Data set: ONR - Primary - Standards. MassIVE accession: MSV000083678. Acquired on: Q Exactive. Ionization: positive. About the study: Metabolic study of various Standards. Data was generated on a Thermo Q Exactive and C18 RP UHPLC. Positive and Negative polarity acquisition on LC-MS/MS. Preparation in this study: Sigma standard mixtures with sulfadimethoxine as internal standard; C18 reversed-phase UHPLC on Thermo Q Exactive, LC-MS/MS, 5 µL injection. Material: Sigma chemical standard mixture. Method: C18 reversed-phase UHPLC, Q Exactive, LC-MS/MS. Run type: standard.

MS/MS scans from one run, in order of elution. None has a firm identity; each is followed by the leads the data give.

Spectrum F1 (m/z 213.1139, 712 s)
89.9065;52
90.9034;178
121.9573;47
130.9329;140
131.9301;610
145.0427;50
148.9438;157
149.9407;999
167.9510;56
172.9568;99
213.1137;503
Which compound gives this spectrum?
Reads as inorganic or metal-containing ion. Confidence 0.80.

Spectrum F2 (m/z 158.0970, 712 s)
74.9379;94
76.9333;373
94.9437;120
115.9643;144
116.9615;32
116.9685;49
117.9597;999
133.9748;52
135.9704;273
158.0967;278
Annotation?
Reads as inorganic or metal-containing ion. Confidence 0.80.

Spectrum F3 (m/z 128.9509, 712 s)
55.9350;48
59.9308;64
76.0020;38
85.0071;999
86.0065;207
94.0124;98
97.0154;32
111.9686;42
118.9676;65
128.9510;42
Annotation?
Reads as inorganic or metal-containing ion. This scan alone may not settle the call. Confidence 0.78.
